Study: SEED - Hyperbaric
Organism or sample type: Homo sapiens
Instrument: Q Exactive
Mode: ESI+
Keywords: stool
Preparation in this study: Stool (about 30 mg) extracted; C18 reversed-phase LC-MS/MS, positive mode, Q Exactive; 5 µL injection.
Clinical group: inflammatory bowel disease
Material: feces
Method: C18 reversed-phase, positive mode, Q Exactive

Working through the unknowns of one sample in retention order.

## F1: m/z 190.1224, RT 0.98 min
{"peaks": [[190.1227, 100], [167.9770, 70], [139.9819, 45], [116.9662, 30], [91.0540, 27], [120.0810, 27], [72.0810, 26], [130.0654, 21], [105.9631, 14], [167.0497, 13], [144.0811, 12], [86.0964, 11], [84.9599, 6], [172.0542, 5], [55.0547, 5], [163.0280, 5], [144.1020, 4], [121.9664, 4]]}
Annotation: Ion formula C12H16NO+; adduct and structure open.

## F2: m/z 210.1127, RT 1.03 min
{"peaks": [[210.1120, 100, "precursor"], [187.0078, 36], [96.0443, 33, "C5H6NO+"], [192.1019, 33, "C11H14NO2+"], [87.0443, 32, "C4H7O2+"], [86.0965, 22, "C5H12N+"], [70.0656, 21, "C4H8N+"], [192.1295, 20], [84.0810, 11, "C5H10N+"], [151.0399, 10, "C8H7O3+"], [197.0551, 9], [72.0812, 8, "C4H10N+"], [175.0962, 7], [148.1121, 6, "C10H14N+"], [180.0633, 6], [136.0750, 6, "C8H10NO+"], [164.1070, 5, "C10H14NO+"], [144.9609, 5]]}
Annotation: Ion formula probably C11H16NO3+. Confidence 0.76.

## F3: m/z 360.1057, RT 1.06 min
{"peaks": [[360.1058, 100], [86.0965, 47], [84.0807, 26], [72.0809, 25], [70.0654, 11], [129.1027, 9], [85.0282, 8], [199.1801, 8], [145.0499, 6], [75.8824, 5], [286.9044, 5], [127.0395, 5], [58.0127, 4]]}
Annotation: Small ions: 145.0499 C6H9O4+, 129.1027 C6H13N2O+, 127.0395 C6H7O3+, 86.0965 C5H12N+, 85.0282 C4H5O2+, 84.0807 C5H10N+, 72.0809 C4H10N+, 70.0654 C4H8N+. Possible markers: 86.0965 (leucine or isoleucine immonium), 84.0807 (lysine or pipecolate immonium), 70.0654 (proline immonium). Candidate ion formulas, none certain: C14H14N7O5+ 0.10.

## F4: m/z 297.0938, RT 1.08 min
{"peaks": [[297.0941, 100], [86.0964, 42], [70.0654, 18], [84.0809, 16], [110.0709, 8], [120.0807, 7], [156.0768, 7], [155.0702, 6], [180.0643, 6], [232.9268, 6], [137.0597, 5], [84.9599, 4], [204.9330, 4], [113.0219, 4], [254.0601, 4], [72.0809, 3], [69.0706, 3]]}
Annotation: Small ions: 156.0768 C6H10N3O2+, 155.0702 C8H11O3+, 110.0709 C5H8N3+, 86.0964 C5H12N+, 84.0809 C5H10N+, 72.0809 C4H10N+, 70.0654 C4H8N+. Possible markers: 110.0709 (histidine immonium), 86.0964 (leucine or isoleucine immonium), 84.0809 (lysine or pipecolate immonium). Candidate ion formulas, none certain: C10H13N6O5+ 0.50.

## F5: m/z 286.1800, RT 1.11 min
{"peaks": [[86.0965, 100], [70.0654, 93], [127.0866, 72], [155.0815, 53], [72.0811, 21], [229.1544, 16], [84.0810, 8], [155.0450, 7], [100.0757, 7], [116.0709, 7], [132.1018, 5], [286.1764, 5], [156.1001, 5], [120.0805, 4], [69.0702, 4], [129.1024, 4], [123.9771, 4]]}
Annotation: Small ions: 116.0709 C5H10NO2+, 100.0757 C5H10NO+, 86.0965 C5H12N+, 84.0810 C5H10N+, 72.0811 C4H10N+, 70.0654 C4H8N+. Possible markers: 86.0965 (leucine or isoleucine immonium), 70.0654 (proline immonium).

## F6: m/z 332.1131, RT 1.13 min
{"peaks": [[86.0965, 100, "C5H12N+"], [286.1070, 73, "C16H16NO4+"], [315.0848, 58], [296.0908, 58, "C17H14NO4+"], [332.1123, 42, "precursor"], [226.0864, 37, "C14H12NO2+"], [199.1805, 36], [269.0804, 35, "C16H13O4+"], [272.0914, 28, "C15H14NO4+"], [149.0602, 28, "C9H9O2+"], [227.0704, 22, "C14H11O3+"], [314.1015, 21, "C17H16NO5+"], [255.0649, 20, "C15H11O4+"], [223.0758, 17, "C15H11O2+"], [297.0947, 15], [72.0811, 14, "C4H10N+"], [199.0750, 14, "C13H11O2+"], [84.0809, 8, "C5H10N+"]]}
Annotation: Likely formula C17H17NO6 ([M+H]+, ion C17H18NO6+). Confidence 0.85.

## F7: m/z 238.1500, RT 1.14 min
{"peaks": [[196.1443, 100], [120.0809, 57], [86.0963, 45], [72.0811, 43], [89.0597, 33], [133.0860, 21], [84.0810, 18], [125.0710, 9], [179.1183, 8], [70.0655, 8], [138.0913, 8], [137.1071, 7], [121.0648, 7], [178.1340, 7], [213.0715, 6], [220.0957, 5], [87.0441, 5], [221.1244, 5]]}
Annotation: Unassigned.

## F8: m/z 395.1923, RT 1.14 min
{"peaks": [[120.0808, 100, "C8H10N+"], [237.1245, 18], [136.0755, 13, "C8H10NO+"], [86.0965, 9, "C5H12N+"]]}
Annotation: Likely formula C18H26N4O6 ([M+H]+, ion C18H27N4O6+). This scan alone may not settle the call. Confidence 0.91.

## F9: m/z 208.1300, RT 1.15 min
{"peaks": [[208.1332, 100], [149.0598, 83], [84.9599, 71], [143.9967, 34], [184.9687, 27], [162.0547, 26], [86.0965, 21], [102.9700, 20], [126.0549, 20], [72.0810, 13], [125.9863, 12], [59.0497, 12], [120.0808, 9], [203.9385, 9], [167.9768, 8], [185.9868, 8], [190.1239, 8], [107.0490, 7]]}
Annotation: Small ions: 86.0965 C5H12N+, 72.0810 C4H10N+, 59.0497 C3H7O+. Possible markers: 86.0965 (leucine or isoleucine immonium).

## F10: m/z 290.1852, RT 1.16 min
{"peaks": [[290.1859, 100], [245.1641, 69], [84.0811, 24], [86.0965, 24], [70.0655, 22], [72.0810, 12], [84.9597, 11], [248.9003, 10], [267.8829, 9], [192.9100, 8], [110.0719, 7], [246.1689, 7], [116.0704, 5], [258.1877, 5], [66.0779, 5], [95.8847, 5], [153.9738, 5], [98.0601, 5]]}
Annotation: Losses from the precursor: CH3NO to 245.1641. Small ions: 116.0704 C5H10NO2+, 98.0601 C5H8NO+, 86.0965 C5H12N+, 84.0811 C5H10N+, 72.0810 C4H10N+, 70.0655 C4H8N+. Possible markers: 86.0965 (leucine or isoleucine immonium), 84.0811 (lysine or pipecolate immonium), 70.0655 (proline immonium). Candidate ion formulas, none certain: C16H24N3O2+ 0.20.

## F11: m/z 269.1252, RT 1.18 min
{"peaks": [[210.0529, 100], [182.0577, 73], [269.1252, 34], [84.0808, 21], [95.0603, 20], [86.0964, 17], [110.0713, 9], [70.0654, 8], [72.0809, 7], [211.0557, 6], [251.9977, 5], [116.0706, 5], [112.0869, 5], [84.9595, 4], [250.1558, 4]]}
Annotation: Losses from the precursor: C3H9N to 210.0529. Small ions: 110.0713 C5H8N3+, 95.0603 C5H7N2+, 86.0964 C5H12N+, 84.0808 C5H10N+, 72.0809 C4H10N+, 70.0654 C4H8N+. Possible markers: 86.0964 (leucine or isoleucine immonium), 84.0808 (lysine or pipecolate immonium).

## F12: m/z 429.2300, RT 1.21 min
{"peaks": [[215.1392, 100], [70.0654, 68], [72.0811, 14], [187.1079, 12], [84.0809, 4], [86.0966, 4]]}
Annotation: Small ions: 72.0811 C4H10N+, 70.0654 C4H8N+. Possible markers: 70.0654 (proline immonium). Candidate ion formulas, none certain: C24H34N2O3P+ 0.19.

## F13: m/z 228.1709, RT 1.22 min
{"peaks": [[228.1711, 100, "precursor"], [130.0863, 75, "C6H12NO2+"], [86.0965, 60, "C5H12N+"], [116.0705, 50, "C5H10NO2+"], [72.0811, 30, "C4H10N+"], [84.0809, 26, "C5H10N+"], [70.0655, 24, "C4H8N+"], [102.0914, 19, "C5H12NO+"], [156.0770, 16, "C6H10N3O2+"], [110.0715, 7, "C5H8N3+"], [98.0964, 6, "C6H12N+"], [163.9413, 6], [181.9508, 5], [200.9192, 5], [128.9513, 5], [54.0719, 3], [162.1004, 3], [160.0848, 3]]}
Annotation: Ion formula probably C11H22N3O2+. Confidence 0.76.

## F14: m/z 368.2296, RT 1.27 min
{"peaks": [[110.0713, 100, "C5H8N3+"], [237.1350, 62, "C11H17N4O2+"], [166.0613, 47, "C7H8N3O2+"], [269.1604, 33, "C12H21N4O3+"], [223.1077, 31, "C11H15N2O3+"], [368.2305, 24, "precursor"], [220.1081, 22, "C11H14N3O2+"], [70.0655, 22, "C4H8N+"], [72.0812, 21, "C4H10N+"], [251.1497, 19, "C12H19N4O2+"], [136.0755, 12, "C8H10NO+"], [84.0808, 12, "C5H10N+"], [164.1185, 11, "C9H14N3+"], [209.1403, 9, "C10H17N4O+"], [86.0963, 8, "C5H12N+"], [156.0768, 8, "C6H10N3O2+"], [116.0706, 7, "C5H10NO2+"], [232.9284, 7]]}
Annotation: [M+H]+ of C17H29N5O4; a weak lead is CC(C)CC(NC(=O)C(Cc1cnc[nH]1)NC(=O)C(N)C(C)C)C(=O)O or something close to it. Class: Polypeptides. Confidence 0.52.
Candidates for C17H29N5O4 [M+H]+, with the chance of each: 12% CCC(C)C(NC(=O)C(Cc1cnc[nH]1)NC(=O)C(N)C(C)C)C(=O)O | 12% CC(C)CC(NC(=O)C(Cc1cnc[nH]1)NC(=O)C(N)C(C)C)C(=O)O | 76% none of these

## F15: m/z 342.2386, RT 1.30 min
{"peaks": [[342.2390, 100, "precursor"], [70.0654, 29, "C4H8N+"], [142.0860, 15, "C7H12NO2+"], [283.1638, 15], [229.1541, 12, "C11H21N2O3+"], [237.1594, 10, "C13H21N2O2+"], [245.0331, 10], [124.0756, 9, "C7H10NO+"], [227.0225, 9], [255.1698, 9, "C13H23N2O3+"], [209.1646, 8, "C12H21N2O+"], [86.0963, 8, "C5H12N+"], [84.0807, 4, "C5H10N+"], [96.0805, 4, "C6H10N+"], [163.0752, 3, "C10H11O2+"], [168.0893, 3], [201.0443, 3], [183.0331, 3]]}
Annotation: Likely formula C17H31N3O4 ([M+H]+, ion C17H32N3O4+). Confidence 0.81.
Candidates for C17H31N3O4 [M+H]+, with the chance of each: 15% diprotin A, CCC(C)C(N)C(=O)N1CCCC1C(=O)NC(C(=O)O)C(C)CC | 10% Leu-Pro-Ile, CCC(C)C(NC(=O)C1CCCN1C(=O)C(N)CC(C)C)C(=O)O | 6% Ile-Pro-Leu, CCC(C)C(N)C(=O)N1CCCC1C(=O)NC(CC(C)C)C(=O)O | 5% Leu-Pro-Leu, CC(C)CC(N)C(=O)N1CCCC1C(=O)NC(CC(C)C)C(=O)O | 64% none of these

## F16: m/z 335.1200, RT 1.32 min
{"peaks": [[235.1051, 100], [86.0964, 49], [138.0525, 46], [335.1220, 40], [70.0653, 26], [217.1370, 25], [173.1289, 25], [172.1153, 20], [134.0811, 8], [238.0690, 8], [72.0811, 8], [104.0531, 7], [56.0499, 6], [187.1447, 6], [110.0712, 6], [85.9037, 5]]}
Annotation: Small ions: 173.1289 C8H17N2O2+, 134.0811 C5H12NO3+, 110.0712 C5H8N3+, 86.0964 C5H12N+, 72.0811 C4H10N+, 70.0653 C4H8N+, 56.0499 C3H6N+. Possible markers: 86.0964 (leucine or isoleucine immonium), 70.0653 (proline immonium).

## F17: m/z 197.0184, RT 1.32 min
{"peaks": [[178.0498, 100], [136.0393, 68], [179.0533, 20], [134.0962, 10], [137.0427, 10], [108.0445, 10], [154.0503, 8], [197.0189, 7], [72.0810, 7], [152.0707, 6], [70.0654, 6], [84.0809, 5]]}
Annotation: Unassigned.

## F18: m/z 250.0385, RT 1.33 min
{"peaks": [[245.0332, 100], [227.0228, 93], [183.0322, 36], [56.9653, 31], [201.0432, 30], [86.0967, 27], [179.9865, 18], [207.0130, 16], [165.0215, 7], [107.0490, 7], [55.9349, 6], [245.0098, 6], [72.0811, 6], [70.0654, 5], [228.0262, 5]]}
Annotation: Reads as calcium adduct ion (CaC10H12NO4+). Confidence 0.51.

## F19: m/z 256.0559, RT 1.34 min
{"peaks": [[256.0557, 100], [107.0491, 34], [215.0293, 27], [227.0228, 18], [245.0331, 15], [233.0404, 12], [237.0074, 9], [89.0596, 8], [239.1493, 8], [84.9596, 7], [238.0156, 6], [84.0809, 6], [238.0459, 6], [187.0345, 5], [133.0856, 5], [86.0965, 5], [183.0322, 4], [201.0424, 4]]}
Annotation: Losses from the precursor: H2O to 238.0459. Small ions: 133.0856 C6H13O3+.

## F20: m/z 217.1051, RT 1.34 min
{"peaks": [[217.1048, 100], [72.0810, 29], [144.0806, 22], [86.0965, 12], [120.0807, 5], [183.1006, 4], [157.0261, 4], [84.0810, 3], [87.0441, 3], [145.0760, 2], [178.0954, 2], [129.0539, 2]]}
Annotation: Small ions: 120.0807 C8H10N+, 87.0441 C4H7O2+, 86.0965 C5H12N+, 84.0810 C5H10N+, 72.0810 C4H10N+. Possible markers: 120.0807 (phenylalanine immonium), 86.0965 (leucine or isoleucine immonium).

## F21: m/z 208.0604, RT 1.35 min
{"peaks": [[162.0549, 100, "C9H8NO2+"], [149.0598, 23, "C9H9O2+"], [84.9598, 21], [143.9967, 13], [208.0602, 9, "precursor"], [179.9869, 8], [163.0585, 7], [86.0965, 7], [190.0494, 5, "C10H8NO3+"]]}
Annotation: Likely formula C10H9NO4 ([M+H]+, ion C10H10NO4+). Confidence 0.88.

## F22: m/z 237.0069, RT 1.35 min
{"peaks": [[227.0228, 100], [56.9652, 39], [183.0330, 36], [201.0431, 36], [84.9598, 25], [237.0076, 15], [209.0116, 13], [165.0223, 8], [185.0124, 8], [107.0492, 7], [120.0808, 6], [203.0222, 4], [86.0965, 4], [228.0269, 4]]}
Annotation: Reads as calcium adduct ion (CaC9H9O5+). Confidence 0.63.

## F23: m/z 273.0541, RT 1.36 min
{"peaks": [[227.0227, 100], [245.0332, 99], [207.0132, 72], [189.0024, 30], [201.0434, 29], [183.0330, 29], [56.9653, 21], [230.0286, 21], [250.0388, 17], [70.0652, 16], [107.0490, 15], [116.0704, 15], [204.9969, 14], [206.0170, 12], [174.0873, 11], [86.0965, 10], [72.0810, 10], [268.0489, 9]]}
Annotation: Small ions: 116.0704 C5H10NO2+, 107.0490 C7H7O+, 72.0810 C4H10N+, 70.0652 C4H8N+. Possible markers: 70.0652 (proline immonium).

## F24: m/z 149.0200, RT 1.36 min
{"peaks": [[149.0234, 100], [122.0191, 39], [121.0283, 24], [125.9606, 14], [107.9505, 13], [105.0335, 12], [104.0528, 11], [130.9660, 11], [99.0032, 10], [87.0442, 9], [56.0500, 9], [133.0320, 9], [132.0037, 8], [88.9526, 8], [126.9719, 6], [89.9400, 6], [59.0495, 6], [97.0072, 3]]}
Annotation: Likely inorganic or metal-containing ion. Confidence 0.80.

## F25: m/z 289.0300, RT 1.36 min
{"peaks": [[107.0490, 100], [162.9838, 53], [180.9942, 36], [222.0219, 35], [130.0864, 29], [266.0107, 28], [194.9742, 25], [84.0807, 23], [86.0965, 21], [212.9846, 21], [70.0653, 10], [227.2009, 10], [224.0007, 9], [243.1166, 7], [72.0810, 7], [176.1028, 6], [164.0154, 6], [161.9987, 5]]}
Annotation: Small ions: 107.0490 C7H7O+, 86.0965 C5H12N+, 84.0807 C5H10N+, 72.0810 C4H10N+, 70.0653 C4H8N+. Possible markers: 86.0965 (leucine or isoleucine immonium), 84.0807 (lysine or pipecolate immonium).
